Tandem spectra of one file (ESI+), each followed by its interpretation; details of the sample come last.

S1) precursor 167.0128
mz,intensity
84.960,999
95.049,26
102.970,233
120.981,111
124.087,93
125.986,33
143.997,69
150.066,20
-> Likely inorganic or metal-containing ion. RT = 236 s

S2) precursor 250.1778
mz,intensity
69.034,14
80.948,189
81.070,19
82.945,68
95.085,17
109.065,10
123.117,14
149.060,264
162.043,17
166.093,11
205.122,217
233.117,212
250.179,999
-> Composition C13H25NNaO2+; not identified further. Another ion of the same compound would help confirm this. RT = 192 s

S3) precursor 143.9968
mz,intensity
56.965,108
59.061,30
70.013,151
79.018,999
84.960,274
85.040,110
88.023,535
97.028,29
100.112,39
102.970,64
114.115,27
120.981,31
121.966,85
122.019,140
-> Small ions: 79.018 C5H3O+. No confident formula. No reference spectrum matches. RT = 198 s

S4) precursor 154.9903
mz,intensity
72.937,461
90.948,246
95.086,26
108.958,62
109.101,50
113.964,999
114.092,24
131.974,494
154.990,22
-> Likely inorganic or metal-containing ion. RT = 237 s

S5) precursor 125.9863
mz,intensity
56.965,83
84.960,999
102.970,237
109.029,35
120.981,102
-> Likely calcium adduct ion: CaC3H4NO2+. RT = 187 s

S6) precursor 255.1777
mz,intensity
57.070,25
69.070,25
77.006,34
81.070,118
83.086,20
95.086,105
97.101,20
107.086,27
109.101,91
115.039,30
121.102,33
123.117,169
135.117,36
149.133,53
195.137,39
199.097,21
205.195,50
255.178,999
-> Best ion formula, uncertain: C15H27OS+. RT = 235 s.
Fragment ions: 57.070: C4H9+; 69.070: C5H9+; 77.006: C2H5OS+; 81.070: C6H9+; 83.086: C6H11+; 95.086: C7H11+; 97.101: C7H13+; 107.086: C8H11+; 109.101: C8H13+; 121.102: C9H13+; 123.117: C9H15+; 135.117: C10H15+; 149.133: C11H17+; 205.195: C15H25+ (loss of H2OS); 255.178: C15H27OS+ precursor

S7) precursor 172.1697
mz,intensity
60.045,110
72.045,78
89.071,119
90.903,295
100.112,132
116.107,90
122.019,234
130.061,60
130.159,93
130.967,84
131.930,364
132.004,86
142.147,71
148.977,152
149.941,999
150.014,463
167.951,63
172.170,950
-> Likely formula C10H21NO ([M+H]+, ion C10H22NO+). Much of the strong signal is not assigned to this ion. RT = 204 s

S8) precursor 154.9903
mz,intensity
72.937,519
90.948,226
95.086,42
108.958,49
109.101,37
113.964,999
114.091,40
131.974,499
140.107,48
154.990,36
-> Likely inorganic or metal-containing ion. RT = 204 s

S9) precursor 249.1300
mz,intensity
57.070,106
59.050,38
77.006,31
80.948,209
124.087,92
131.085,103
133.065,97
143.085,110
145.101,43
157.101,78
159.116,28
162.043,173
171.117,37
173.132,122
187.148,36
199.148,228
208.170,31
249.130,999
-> Best ion formula, uncertain: C15H21OS+. A better scan would help confirm this. RT = 204 s.
Fragment ions: 57.070: C4H9+; 59.050: C3H7O+; 77.006: C2H5OS+; 131.085: C10H11+; 133.065: C9H9O+; 143.085: C11H11+; 145.101: C11H13+; 157.101: C12H13+ (loss of C3H8OS); 159.116: C12H15+ (loss of C3H6OS); 171.117: C13H15+ (loss of C2H6OS); 173.132: C13H17+ (loss of C2H4OS); 187.148: C14H19+ (loss of CH2OS); 199.148: C15H19+ (loss of H2OS); 249.130: C15H21OS+ precursor

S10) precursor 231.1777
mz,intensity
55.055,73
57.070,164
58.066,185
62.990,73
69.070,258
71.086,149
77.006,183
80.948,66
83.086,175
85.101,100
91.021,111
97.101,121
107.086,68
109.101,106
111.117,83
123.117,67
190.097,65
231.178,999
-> Likely formula C13H26OS ([M+H]+, ion C13H27OS+). RT = 229 s.
Fragment ions: 55.055: C4H7+; 57.070: C4H9+; 62.990: CH3OS+; 69.070: C5H9+; 71.086: C5H11+; 77.006: C2H5OS+; 83.086: C6H11+; 85.101: C6H13+; 91.021: C3H7OS+; 97.101: C7H13+; 107.086: C8H11+; 109.101: C8H13+; 111.117: C8H15+; 123.117: C9H15+; 231.178: C13H27OS+ precursor
Candidates for C13H26OS [M+H]+, with the chance of each: 1-sulfinyltridecane, CCCCCCCCCCCCC=S=O (0.10); something else (0.90)

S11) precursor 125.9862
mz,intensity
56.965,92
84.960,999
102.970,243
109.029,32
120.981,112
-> Likely calcium adduct ion: CaC3H4NO2+. RT = 198 s

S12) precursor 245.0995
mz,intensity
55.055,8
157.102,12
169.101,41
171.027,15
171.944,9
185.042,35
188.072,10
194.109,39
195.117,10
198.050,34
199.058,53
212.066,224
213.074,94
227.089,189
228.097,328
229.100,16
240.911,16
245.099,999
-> Best ion formula, uncertain: C15H17OS+. RT = 206 s.
Fragment ions: 169.101: C13H13+ (loss of C2H4OS); 171.027: C11H7S+ (loss of C4H10O); 185.042: C12H9S+ (loss of C3H8O); 194.109: C15H14+•; 198.050: C13H10S+•; 199.058: C13H11S+ (loss of C2H6O); 212.066: C14H12S+•; 213.074: C14H13S+ (loss of CH4O); 227.089: C15H15S+ (loss of H2O); 228.097: C15H16S+•; 245.099: C15H17OS+ precursor

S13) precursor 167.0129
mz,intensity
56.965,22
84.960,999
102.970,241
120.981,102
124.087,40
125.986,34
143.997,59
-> Likely calcium adduct ion: CaC5H7N2O2+. RT = 209 s

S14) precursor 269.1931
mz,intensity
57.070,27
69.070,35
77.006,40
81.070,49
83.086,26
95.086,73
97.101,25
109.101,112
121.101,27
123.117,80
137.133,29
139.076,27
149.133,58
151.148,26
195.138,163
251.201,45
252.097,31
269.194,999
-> Small ions: 151.148 C11H19+, 149.133 C11H17+, 137.133 C10H17+, 123.117 C9H15+, 121.101 C9H13+, 109.101 C8H13+, 97.101 C7H13+, 95.086 C7H11+, 83.086 C6H11+, 81.070 C6H9+, 69.070 C5H9+, 57.070 C4H9+. No confident formula. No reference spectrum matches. RT = 240 s

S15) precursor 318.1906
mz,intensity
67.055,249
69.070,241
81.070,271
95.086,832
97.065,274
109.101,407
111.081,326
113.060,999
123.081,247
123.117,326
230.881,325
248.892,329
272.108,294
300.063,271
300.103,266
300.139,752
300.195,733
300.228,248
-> Likely formula C15H24O6 ([M+NH4]+, ion C15H28NO6+). A better scan would help confirm this. RT = 205 s.
Fragment ions: 67.055: C5H7+; 69.070: C5H9+; 81.070: C6H9+; 95.086: C7H11+; 97.065: C6H9O+; 109.101: C8H13+; 111.081: C7H11O+; 113.060: C6H9O2+; 123.081: C8H11O+; 123.117: C9H15+

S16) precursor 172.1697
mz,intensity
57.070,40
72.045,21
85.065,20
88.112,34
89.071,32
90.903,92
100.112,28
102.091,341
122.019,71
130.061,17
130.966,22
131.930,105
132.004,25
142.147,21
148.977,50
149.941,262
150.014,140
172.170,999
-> Likely formula C10H21NO ([M+H]+, ion C10H22NO+). RT = 193 s

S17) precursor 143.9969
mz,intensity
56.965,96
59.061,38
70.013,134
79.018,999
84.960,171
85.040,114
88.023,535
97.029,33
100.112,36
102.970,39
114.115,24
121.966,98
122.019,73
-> Small ions: 79.018 C5H3O+. No confident formula. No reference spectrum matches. RT = 217 s

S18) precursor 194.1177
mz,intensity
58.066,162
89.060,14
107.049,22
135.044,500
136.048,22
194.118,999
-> Likely formula C11H16NO2 ([M]+, ion C11H16NO2+). RT = 214 s.
Fragment ions: 58.066: C3H8N+; 107.049: C7H7O+ (loss of C4H9NO); 135.044: C8H7O2+ (loss of C3H9N); 194.118: C11H16NO2+ precursor
Candidates for C11H16NO2 [M]+, with the chance of each: (4-carboxyphenyl)methyl-trimethylazanium, C[N+](C)(C)Cc1ccc(C(=O)O)cc1 (0.57); (3-carboxyphenyl)methyl-trimethylazanium, C[N+](C)(C)Cc1cccc(C(=O)O)c1 (0.06); something else (0.37)

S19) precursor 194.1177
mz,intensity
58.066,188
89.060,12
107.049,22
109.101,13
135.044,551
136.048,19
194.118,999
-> Likely formula C11H16NO2 ([M]+, ion C11H16NO2+). RT = 225 s.
Fragment ions: 58.066: C3H8N+; 135.044: C8H7O2+ (loss of C3H9N); 194.118: C11H16NO2+ precursor
Candidates for C11H16NO2 [M]+, with the chance of each: (4-carboxyphenyl)methyl-trimethylazanium, C[N+](C)(C)Cc1ccc(C(=O)O)cc1 (0.57); (3-carboxyphenyl)methyl-trimethylazanium, C[N+](C)(C)Cc1cccc(C(=O)O)c1 (0.06); something else (0.37)

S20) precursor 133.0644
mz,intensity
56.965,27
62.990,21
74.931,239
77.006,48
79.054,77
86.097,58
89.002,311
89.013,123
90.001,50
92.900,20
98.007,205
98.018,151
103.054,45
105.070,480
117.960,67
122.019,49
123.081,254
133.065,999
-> Losses from the precursor: CO to 105.070. Small ions: 105.070 C8H9+, 103.054 C8H7+, 86.097 C5H12N+, 79.054 C6H7+. No confident formula. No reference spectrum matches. RT = 227 s

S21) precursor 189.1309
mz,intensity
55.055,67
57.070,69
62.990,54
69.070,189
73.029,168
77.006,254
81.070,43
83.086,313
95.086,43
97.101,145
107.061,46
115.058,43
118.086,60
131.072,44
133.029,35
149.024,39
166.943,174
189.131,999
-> Likely formula C10H20OS ([M+H]+, ion C10H21OS+). RT = 189 s.
Fragment ions: 55.055: C4H7+; 57.070: C4H9+; 62.990: CH3OS+; 69.070: C5H9+; 77.006: C2H5OS+; 81.070: C6H9+; 83.086: C6H11+; 95.086: C7H11+ (loss of C3H10OS); 97.101: C7H13+ (loss of C3H8OS); 115.058: C6H11S+ (loss of C4H10O); 189.131: C10H21OS+ precursor

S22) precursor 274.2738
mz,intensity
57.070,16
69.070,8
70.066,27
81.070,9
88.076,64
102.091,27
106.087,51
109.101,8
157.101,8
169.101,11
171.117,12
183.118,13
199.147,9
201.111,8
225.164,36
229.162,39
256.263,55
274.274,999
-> Tentatively Lauryldiethanolamine, CCCCCCCCCCCCN(CCO)CCO or a related isomer (C16H35NO2, [M+H]+). RT = 226 s.
Fragment ions: 57.070: C4H9+; 69.070: C5H9+; 70.066: C4H8N+; 81.070: C6H9+; 88.076: C4H10NO+; 102.091: C5H12NO+; 106.087: C4H12NO2+; 109.101: C8H13+; 256.263: C16H34NO+ (loss of H2O); 274.274: C16H36NO2+ precursor
Candidates, with the chance of each: Lauryldiethanolamine, CCCCCCCCCCCCN(CCO)CCO as [M+H]+ (0.43); Palmitic acid, CCCCCCCCCCCCCCCC(=O)O as [M+NH4]+ (0.25); something else (0.32)

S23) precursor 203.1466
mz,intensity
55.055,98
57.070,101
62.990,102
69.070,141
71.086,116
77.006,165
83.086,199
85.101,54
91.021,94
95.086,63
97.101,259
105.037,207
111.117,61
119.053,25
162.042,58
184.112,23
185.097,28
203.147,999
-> Likely formula C11H22OS ([M+H]+, ion C11H23OS+). RT = 191 s.
Fragment ions: 55.055: C4H7+; 57.070: C4H9+; 62.990: CH3OS+; 69.070: C5H9+; 71.086: C5H11+; 77.006: C2H5OS+; 83.086: C6H11+; 85.101: C6H13+; 91.021: C3H7OS+; 95.086: C7H11+; 97.101: C7H13+; 105.037: C4H9OS+ (loss of C7H14); 111.117: C8H15+ (loss of C3H8OS); 119.053: C5H11OS+ (loss of C6H12); 203.147: C11H23OS+ precursor

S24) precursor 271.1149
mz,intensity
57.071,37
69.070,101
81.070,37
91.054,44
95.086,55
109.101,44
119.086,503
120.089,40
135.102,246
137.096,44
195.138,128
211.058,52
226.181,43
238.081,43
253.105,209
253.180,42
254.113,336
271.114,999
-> Best ion formula, uncertain: C11H20NaO6+. Another ion of the same compound would help confirm this. RT = 229 s.
Fragment ions: 57.071: C4H9+; 69.070: C5H9+; 81.070: C6H9+; 91.054: C7H7+; 95.086: C7H11+; 109.101: C8H13+; 119.086: C9H11+; 135.102: C6H15O3+; 137.096: C9H13O+; 211.058: C8H12NaO5+ (loss of C3H8O); 253.105: C11H18NaO5+ (loss of H2O); 271.114: C11H20NaO6+ precursor

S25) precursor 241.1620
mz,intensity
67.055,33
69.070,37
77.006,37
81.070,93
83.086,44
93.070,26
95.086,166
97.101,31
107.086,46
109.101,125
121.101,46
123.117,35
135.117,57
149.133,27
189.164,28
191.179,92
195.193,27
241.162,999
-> Likely formula C14H24OS ([M+H]+, ion C14H25OS+). RT = 212 s.
Fragment ions: 67.055: C5H7+; 69.070: C5H9+; 77.006: C2H5OS+; 81.070: C6H9+; 83.086: C6H11+; 93.070: C7H9+; 95.086: C7H11+; 97.101: C7H13+; 107.086: C8H11+; 109.101: C8H13+; 121.101: C9H13+; 123.117: C9H15+; 135.117: C10H15+; 149.133: C11H17+ (loss of C3H8OS); 189.164: C14H21+ (loss of H4OS); 191.179: C14H23+ (loss of H2OS); 241.162: C14H25OS+ precursor

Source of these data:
Source given for the study: environmental samples
Acquired on: Q Exactive
Preparation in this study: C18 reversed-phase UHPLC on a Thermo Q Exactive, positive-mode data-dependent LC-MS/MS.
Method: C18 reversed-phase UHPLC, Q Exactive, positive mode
Project: EMP 500 Metabolomics
